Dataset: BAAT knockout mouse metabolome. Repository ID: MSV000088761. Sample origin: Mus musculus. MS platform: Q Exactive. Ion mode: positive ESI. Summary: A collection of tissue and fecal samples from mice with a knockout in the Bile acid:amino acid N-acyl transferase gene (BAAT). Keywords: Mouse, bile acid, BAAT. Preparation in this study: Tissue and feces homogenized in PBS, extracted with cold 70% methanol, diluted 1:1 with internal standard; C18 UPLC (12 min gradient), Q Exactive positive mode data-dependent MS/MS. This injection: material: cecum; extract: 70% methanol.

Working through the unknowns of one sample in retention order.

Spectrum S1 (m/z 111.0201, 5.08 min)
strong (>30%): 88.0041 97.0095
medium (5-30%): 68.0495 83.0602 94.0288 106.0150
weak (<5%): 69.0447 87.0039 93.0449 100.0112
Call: Formula: undetermined. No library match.

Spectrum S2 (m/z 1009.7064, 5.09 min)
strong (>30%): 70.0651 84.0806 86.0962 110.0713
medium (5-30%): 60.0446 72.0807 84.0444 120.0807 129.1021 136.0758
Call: Small ions: 136.0758 C8H10NO+, 129.1021 C6H13N2O+, 110.0713 C5H8N3+, 86.0962 C5H12N+, 84.0806 C5H10N+, 84.0444 C4H6NO+, 72.0807 C4H10N+, 70.0651 C4H8N+. Often a marker: 136.0758 (tyrosine immonium), 110.0713 (histidine immonium), 86.0962 (leucine or isoleucine immonium); isomers are possible. Formula: undetermined. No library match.

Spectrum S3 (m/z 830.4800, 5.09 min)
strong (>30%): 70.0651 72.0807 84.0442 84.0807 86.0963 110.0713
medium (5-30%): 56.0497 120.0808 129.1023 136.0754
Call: Small ions: 129.1023 C6H13N2O+, 120.0808 C8H10N+, 110.0713 C5H8N3+, 86.0963 C5H12N+, 84.0807 C5H10N+, 84.0442 C4H6NO+, 72.0807 C4H10N+, 70.0651 C4H8N+. Often a marker: 120.0808 (phenylalanine immonium), 110.0713 (histidine immonium), 86.0963 (leucine or isoleucine immonium); isomers are possible. Formula: undetermined. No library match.

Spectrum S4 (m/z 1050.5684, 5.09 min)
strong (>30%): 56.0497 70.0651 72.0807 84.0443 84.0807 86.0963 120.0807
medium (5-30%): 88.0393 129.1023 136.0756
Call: Small ions: 129.1023 C6H13N2O+, 120.0807 C8H10N+, 86.0963 C5H12N+, 84.0807 C5H10N+, 84.0443 C4H6NO+, 72.0807 C4H10N+, 70.0651 C4H8N+, 56.0497 C3H6N+. Often a marker: 120.0807 (phenylalanine immonium), 86.0963 (leucine or isoleucine immonium), 84.0807 (lysine or pipecolate immonium); isomers are possible. Formula: undetermined. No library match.

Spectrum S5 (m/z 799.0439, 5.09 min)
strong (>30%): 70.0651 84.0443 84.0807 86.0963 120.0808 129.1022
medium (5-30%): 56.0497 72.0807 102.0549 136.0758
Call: Small ions: 136.0758 C8H10NO+, 129.1022 C6H13N2O+, 120.0808 C8H10N+, 86.0963 C5H12N+, 84.0807 C5H10N+, 84.0443 C4H6NO+, 72.0807 C4H10N+, 70.0651 C4H8N+. Often a marker: 136.0758 (tyrosine immonium), 120.0808 (phenylalanine immonium), 86.0963 (leucine or isoleucine immonium); isomers are possible. Formula: undetermined. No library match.

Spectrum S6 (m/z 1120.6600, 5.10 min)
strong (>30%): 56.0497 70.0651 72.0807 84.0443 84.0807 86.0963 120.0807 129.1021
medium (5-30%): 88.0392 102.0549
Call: Small ions: 129.1021 C6H13N2O+, 120.0807 C8H10N+, 86.0963 C5H12N+, 84.0807 C5H10N+, 84.0443 C4H6NO+, 72.0807 C4H10N+, 70.0651 C4H8N+, 56.0497 C3H6N+. Often a marker: 120.0807 (phenylalanine immonium), 86.0963 (leucine or isoleucine immonium), 84.0807 (lysine or pipecolate immonium); isomers are possible. Formula: undetermined. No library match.

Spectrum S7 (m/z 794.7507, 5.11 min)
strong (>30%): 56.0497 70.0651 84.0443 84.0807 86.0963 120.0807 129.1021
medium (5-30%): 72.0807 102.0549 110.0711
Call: Small ions: 129.1021 C6H13N2O+, 120.0807 C8H10N+, 86.0963 C5H12N+, 84.0807 C5H10N+, 84.0443 C4H6NO+, 72.0807 C4H10N+, 70.0651 C4H8N+, 56.0497 C3H6N+. Often a marker: 120.0807 (phenylalanine immonium), 86.0963 (leucine or isoleucine immonium), 84.0807 (lysine or pipecolate immonium); isomers are possible. Formula: undetermined. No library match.

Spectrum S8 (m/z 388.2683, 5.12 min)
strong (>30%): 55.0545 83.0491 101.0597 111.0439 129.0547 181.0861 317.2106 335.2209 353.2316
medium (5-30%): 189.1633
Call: Losses from the precursor: H2O + NH3 to 353.2316. Tentatively 6-keto-PGF1a, CCCCCC(O)C=CC1C(O)CC(O)C1CC(=O)CCCCC(=O)O (C20H34O6, [M+NH4]+). Class: Fatty Acyls.
Structure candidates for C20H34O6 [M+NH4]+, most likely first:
  6-keto-PGF1a, CCCCCC(O)C=CC1C(O)CC(O)C1CC(=O)CCCCC(=O)O: 0.61
  CCCCCC(O)C=CC1C(O)CC2OC(C(O)CCCC(=O)O)CC21: 0.05
  CCCCCC=CCC(O)C=CC(O)C1CC(O)C(CCCC(=O)O)O1: 0.04
  other: 0.30

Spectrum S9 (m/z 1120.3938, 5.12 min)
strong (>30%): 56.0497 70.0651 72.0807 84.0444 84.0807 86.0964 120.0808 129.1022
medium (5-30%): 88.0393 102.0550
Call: Small ions: 129.1022 C6H13N2O+, 120.0808 C8H10N+, 86.0964 C5H12N+, 84.0807 C5H10N+, 84.0444 C4H6NO+, 72.0807 C4H10N+, 70.0651 C4H8N+, 56.0497 C3H6N+. Often a marker: 120.0808 (phenylalanine immonium), 86.0964 (leucine or isoleucine immonium), 84.0807 (lysine or pipecolate immonium); isomers are possible. Formula: undetermined. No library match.

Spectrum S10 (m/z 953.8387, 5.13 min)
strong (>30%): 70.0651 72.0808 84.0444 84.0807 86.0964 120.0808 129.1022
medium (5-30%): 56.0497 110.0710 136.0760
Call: Small ions: 129.1022 C6H13N2O+, 120.0808 C8H10N+, 86.0964 C5H12N+, 84.0807 C5H10N+, 84.0444 C4H6NO+, 72.0808 C4H10N+, 70.0651 C4H8N+, 56.0497 C3H6N+. Often a marker: 120.0808 (phenylalanine immonium), 86.0964 (leucine or isoleucine immonium), 84.0807 (lysine or pipecolate immonium); isomers are possible. Formula: undetermined. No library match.

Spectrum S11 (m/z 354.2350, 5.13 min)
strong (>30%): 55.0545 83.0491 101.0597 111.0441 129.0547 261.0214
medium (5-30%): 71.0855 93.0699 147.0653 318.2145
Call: Losses from the precursor: 2 H2O to 318.2145. Ion formula probably C20H33O5+. The selected precursor is its M+1 isotope peak.

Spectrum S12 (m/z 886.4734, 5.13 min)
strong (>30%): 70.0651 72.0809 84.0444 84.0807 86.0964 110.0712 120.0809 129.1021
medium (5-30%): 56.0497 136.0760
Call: Small ions: 129.1021 C6H13N2O+, 120.0809 C8H10N+, 110.0712 C5H8N3+, 86.0964 C5H12N+, 84.0807 C5H10N+, 84.0444 C4H6NO+, 72.0809 C4H10N+, 70.0651 C4H8N+. Often a marker: 120.0809 (phenylalanine immonium), 110.0712 (histidine immonium), 86.0964 (leucine or isoleucine immonium); isomers are possible. Formula: undetermined. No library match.

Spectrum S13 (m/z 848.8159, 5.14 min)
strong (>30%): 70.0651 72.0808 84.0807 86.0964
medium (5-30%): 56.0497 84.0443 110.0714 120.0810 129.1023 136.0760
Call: Small ions: 129.1023 C6H13N2O+, 120.0810 C8H10N+, 110.0714 C5H8N3+, 86.0964 C5H12N+, 84.0807 C5H10N+, 84.0443 C4H6NO+, 72.0808 C4H10N+, 70.0651 C4H8N+. Often a marker: 120.0810 (phenylalanine immonium), 110.0714 (histidine immonium), 86.0964 (leucine or isoleucine immonium); isomers are possible. Formula: undetermined. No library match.

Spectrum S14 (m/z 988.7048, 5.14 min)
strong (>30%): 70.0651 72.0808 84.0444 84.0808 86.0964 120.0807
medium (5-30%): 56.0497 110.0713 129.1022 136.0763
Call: Small ions: 129.1022 C6H13N2O+, 120.0807 C8H10N+, 86.0964 C5H12N+, 84.0808 C5H10N+, 84.0444 C4H6NO+, 72.0808 C4H10N+, 70.0651 C4H8N+, 56.0497 C3H6N+. Often a marker: 120.0807 (phenylalanine immonium), 86.0964 (leucine or isoleucine immonium), 84.0808 (lysine or pipecolate immonium); isomers are possible. Formula: undetermined. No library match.

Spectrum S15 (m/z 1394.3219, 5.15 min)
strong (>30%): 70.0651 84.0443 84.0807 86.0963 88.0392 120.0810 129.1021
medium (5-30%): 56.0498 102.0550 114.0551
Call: Small ions: 129.1021 C6H13N2O+, 120.0810 C8H10N+, 114.0551 C5H8NO2+, 88.0392 C3H6NO2+, 86.0963 C5H12N+, 84.0807 C5H10N+, 84.0443 C4H6NO+, 70.0651 C4H8N+. Often a marker: 120.0810 (phenylalanine immonium), 86.0963 (leucine or isoleucine immonium), 84.0807 (lysine or pipecolate immonium); isomers are possible. Formula: undetermined. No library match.

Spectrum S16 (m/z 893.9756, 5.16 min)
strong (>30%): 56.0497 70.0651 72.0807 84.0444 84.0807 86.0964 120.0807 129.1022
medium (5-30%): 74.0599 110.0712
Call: Small ions: 129.1022 C6H13N2O+, 120.0807 C8H10N+, 86.0964 C5H12N+, 84.0807 C5H10N+, 84.0444 C4H6NO+, 72.0807 C4H10N+, 70.0651 C4H8N+, 56.0497 C3H6N+. Often a marker: 120.0807 (phenylalanine immonium), 86.0964 (leucine or isoleucine immonium), 84.0807 (lysine or pipecolate immonium); isomers are possible. Formula: undetermined. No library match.

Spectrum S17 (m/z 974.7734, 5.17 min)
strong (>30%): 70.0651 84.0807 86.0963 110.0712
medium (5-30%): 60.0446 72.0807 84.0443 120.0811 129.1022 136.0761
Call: Small ions: 136.0761 C8H10NO+, 129.1022 C6H13N2O+, 110.0712 C5H8N3+, 86.0963 C5H12N+, 84.0807 C5H10N+, 84.0443 C4H6NO+, 72.0807 C4H10N+, 70.0651 C4H8N+. Often a marker: 136.0761 (tyrosine immonium), 110.0712 (histidine immonium), 86.0963 (leucine or isoleucine immonium); isomers are possible. Formula: undetermined. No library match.

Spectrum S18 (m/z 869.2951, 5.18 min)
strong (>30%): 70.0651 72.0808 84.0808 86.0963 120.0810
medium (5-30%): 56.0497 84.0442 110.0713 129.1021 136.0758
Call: Small ions: 129.1021 C6H13N2O+, 120.0810 C8H10N+, 110.0713 C5H8N3+, 86.0963 C5H12N+, 84.0808 C5H10N+, 84.0442 C4H6NO+, 72.0808 C4H10N+, 70.0651 C4H8N+. Often a marker: 120.0810 (phenylalanine immonium), 110.0713 (histidine immonium), 86.0963 (leucine or isoleucine immonium); isomers are possible. Formula: undetermined. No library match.

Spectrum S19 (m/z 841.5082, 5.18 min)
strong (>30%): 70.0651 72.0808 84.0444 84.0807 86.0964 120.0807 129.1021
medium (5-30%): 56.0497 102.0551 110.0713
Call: Small ions: 129.1021 C6H13N2O+, 120.0807 C8H10N+, 86.0964 C5H12N+, 84.0807 C5H10N+, 84.0444 C4H6NO+, 72.0808 C4H10N+, 70.0651 C4H8N+, 56.0497 C3H6N+. Often a marker: 120.0807 (phenylalanine immonium), 86.0964 (leucine or isoleucine immonium), 84.0807 (lysine or pipecolate immonium); isomers are possible. Formula: undetermined. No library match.

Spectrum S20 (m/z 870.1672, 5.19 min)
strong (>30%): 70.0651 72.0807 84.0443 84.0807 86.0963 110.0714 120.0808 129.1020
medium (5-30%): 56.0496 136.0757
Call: Small ions: 129.1020 C6H13N2O+, 120.0808 C8H10N+, 110.0714 C5H8N3+, 86.0963 C5H12N+, 84.0807 C5H10N+, 84.0443 C4H6NO+, 72.0807 C4H10N+, 70.0651 C4H8N+. Often a marker: 120.0808 (phenylalanine immonium), 110.0714 (histidine immonium), 86.0963 (leucine or isoleucine immonium); isomers are possible. Formula: undetermined. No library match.

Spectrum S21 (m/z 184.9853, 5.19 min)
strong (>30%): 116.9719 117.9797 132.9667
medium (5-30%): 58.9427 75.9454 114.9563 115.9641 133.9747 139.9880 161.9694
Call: Likely inorganic or metal-containing ion.

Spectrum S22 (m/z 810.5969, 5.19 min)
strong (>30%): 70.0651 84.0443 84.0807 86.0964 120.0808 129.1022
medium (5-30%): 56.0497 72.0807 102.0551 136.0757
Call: Small ions: 136.0757 C8H10NO+, 129.1022 C6H13N2O+, 120.0808 C8H10N+, 102.0551 C4H8NO2+, 86.0964 C5H12N+, 84.0807 C5H10N+, 84.0443 C4H6NO+, 70.0651 C4H8N+. Often a marker: 136.0757 (tyrosine immonium), 120.0808 (phenylalanine immonium), 86.0964 (leucine or isoleucine immonium); isomers are possible. Formula: undetermined. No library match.

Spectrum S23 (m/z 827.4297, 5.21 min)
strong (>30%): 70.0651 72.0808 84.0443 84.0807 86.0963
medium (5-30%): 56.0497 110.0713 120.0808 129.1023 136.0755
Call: Ion formula probably C43H60N6NaO9+. This ion alone may not settle the call.

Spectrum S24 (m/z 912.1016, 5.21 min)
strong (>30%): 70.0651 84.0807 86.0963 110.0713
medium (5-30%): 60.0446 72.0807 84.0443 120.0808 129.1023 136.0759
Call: Small ions: 129.1023 C6H13N2O+, 120.0808 C8H10N+, 110.0713 C5H8N3+, 86.0963 C5H12N+, 84.0807 C5H10N+, 84.0443 C4H6NO+, 72.0807 C4H10N+, 70.0651 C4H8N+. Often a marker: 120.0808 (phenylalanine immonium), 110.0713 (histidine immonium), 86.0963 (leucine or isoleucine immonium); isomers are possible. Formula: undetermined. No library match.

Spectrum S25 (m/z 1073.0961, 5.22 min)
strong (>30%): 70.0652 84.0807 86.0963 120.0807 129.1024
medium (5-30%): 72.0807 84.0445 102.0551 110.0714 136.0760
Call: Small ions: 129.1024 C6H13N2O+, 120.0807 C8H10N+, 110.0714 C5H8N3+, 86.0963 C5H12N+, 84.0807 C5H10N+, 84.0445 C4H6NO+, 72.0807 C4H10N+, 70.0652 C4H8N+. Often a marker: 120.0807 (phenylalanine immonium), 110.0714 (histidine immonium), 86.0963 (leucine or isoleucine immonium); isomers are possible. Formula: undetermined. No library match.

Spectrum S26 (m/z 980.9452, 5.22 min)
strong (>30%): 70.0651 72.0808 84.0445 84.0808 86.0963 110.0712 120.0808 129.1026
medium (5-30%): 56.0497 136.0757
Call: Small ions: 129.1026 C6H13N2O+, 120.0808 C8H10N+, 110.0712 C5H8N3+, 86.0963 C5H12N+, 84.0808 C5H10N+, 84.0445 C4H6NO+, 72.0808 C4H10N+, 70.0651 C4H8N+. Often a marker: 120.0808 (phenylalanine immonium), 110.0712 (histidine immonium), 86.0963 (leucine or isoleucine immonium); isomers are possible. Formula: undetermined. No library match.

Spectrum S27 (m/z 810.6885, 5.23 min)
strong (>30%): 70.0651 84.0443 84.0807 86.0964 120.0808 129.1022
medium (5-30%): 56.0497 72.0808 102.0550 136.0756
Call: Small ions: 136.0756 C8H10NO+, 129.1022 C6H13N2O+, 120.0808 C8H10N+, 102.0550 C4H8NO2+, 86.0964 C5H12N+, 84.0807 C5H10N+, 84.0443 C4H6NO+, 70.0651 C4H8N+. Often a marker: 120.0808 (phenylalanine immonium), 86.0964 (leucine or isoleucine immonium), 84.0807 (lysine or pipecolate immonium); isomers are possible. Formula: undetermined. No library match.

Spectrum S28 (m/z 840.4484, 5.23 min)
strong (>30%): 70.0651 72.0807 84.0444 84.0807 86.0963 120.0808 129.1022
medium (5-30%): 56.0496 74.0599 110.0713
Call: Small ions: 129.1022 C6H13N2O+, 120.0808 C8H10N+, 110.0713 C5H8N3+, 86.0963 C5H12N+, 84.0807 C5H10N+, 84.0444 C4H6NO+, 72.0807 C4H10N+, 70.0651 C4H8N+. Often a marker: 120.0808 (phenylalanine immonium), 110.0713 (histidine immonium), 86.0963 (leucine or isoleucine immonium); isomers are possible. Formula: undetermined. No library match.

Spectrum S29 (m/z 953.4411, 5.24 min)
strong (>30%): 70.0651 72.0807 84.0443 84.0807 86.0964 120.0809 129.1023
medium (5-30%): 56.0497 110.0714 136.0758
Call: Small ions: 129.1023 C6H13N2O+, 120.0809 C8H10N+, 110.0714 C5H8N3+, 86.0964 C5H12N+, 84.0807 C5H10N+, 84.0443 C4H6NO+, 72.0807 C4H10N+, 70.0651 C4H8N+. Often a marker: 120.0809 (phenylalanine immonium), 110.0714 (histidine immonium), 86.0964 (leucine or isoleucine immonium); isomers are possible. Formula: undetermined. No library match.

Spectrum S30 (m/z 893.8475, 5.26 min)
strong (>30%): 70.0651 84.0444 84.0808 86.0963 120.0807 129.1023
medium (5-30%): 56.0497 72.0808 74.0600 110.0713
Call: Small ions: 129.1023 C6H13N2O+, 120.0807 C8H10N+, 86.0963 C5H12N+, 84.0808 C5H10N+, 84.0444 C4H6NO+, 72.0808 C4H10N+, 70.0651 C4H8N+, 56.0497 C3H6N+. Often a marker: 120.0807 (phenylalanine immonium), 86.0963 (leucine or isoleucine immonium), 84.0808 (lysine or pipecolate immonium); isomers are possible. Formula: undetermined. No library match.
